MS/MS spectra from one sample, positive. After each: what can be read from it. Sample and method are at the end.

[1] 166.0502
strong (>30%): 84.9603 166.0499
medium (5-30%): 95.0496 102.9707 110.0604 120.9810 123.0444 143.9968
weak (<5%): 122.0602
Likely calcium adduct ion: CaC2H12N3O3+. RT = 3.3 min

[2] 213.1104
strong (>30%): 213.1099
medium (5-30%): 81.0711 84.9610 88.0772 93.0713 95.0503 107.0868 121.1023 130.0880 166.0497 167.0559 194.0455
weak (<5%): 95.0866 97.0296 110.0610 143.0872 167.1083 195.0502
Ion formula probably C9H18NaO4+. This ion alone may not settle the call. RT = 3.3 min

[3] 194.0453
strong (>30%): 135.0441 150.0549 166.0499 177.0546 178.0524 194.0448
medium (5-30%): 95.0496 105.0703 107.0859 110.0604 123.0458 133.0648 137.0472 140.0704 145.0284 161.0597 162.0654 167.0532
Ion formula probably C9H8NO4+. A better scan would help confirm this. RT = 3.3 min.
Peak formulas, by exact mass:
- m/z 194.0448 C9H8NO4+ precursor
- m/z 166.0499 C8H8NO3+
- m/z 150.0549 C8H8NO2+
- m/z 135.0441 C8H7O2+
- m/z 110.0604 C6H8NO+
- m/z 95.0496 C6H7O+
Structure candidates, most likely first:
- DIMBOA, COc1ccc2c(c1)OC(O)C(=O)N2O as [M+H-H2O]+, p=30%
- 6-methoxy-2-oxo-1,3-benzoxazole-3-carbaldehyde, COc1ccc2c(c1)oc(=O)n2C=O as [M+H]+, p=4%
- none of these, p=66%

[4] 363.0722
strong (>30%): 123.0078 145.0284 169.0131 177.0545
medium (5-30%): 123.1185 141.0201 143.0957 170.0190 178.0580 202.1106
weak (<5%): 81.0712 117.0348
Ion C17H15O9+, likely [M+H]+ of C17H14O9; structure open. RT = 3.4 min.
Peak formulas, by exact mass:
- m/z 177.0545 C10H9O3+
- m/z 169.0131 C7H5O5+
- m/z 145.0284 C9H5O2+
- m/z 117.0348 C8H5O+

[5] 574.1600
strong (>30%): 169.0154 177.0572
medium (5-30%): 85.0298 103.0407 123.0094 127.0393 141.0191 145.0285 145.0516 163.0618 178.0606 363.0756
By mass alone: 141.0191 C6H5O4+, 127.0393 C6H7O3+. No formula scored well. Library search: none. RT = 3.4 min

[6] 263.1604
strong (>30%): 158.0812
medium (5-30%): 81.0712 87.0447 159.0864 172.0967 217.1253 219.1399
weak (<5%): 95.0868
Ion formula probably C11H23N2O5+. RT = 3.4 min.
Peak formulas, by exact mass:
- m/z 172.0967 C8H14NO3+
- m/z 158.0812 C7H12NO3+
- m/z 95.0868 C7H11+
- m/z 87.0447 C4H7O2+
Structure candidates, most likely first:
- NCCOCCOCCNC(=O)CCCC(=O)O as [M+H]+, p=6%
- 2-(butanoylamino)-5-ethoxy-5-oxopentanoic acid, CCCC(=O)NC(CCC(=O)OCC)C(=O)O as [M+NH4]+, p=6%
- none of these, p=88%

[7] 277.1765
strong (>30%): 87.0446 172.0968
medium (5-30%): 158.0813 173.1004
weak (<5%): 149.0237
Ion formula probably C12H25N2O5+. RT = 3.4 min.
Peak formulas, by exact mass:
- m/z 172.0968 C8H14NO3+
- m/z 158.0813 C7H12NO3+
- m/z 149.0237 C8H5O3+
- m/z 87.0446 C4H7O2+

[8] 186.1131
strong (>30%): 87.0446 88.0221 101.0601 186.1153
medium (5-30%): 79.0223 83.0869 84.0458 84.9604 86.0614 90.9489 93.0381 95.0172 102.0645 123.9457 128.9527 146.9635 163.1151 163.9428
Ion formula probably C9H16NO3+. RT = 3.4 min.
Peak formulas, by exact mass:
- m/z 186.1153 C9H16NO3+ precursor
- m/z 101.0601 C5H9O2+
- m/z 87.0446 C4H7O2+

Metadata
Organism or sample type: Zea mays
Mass spectrometer: Q-Exactive
Sample: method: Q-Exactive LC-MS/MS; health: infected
Dataset: 3D-Maize I
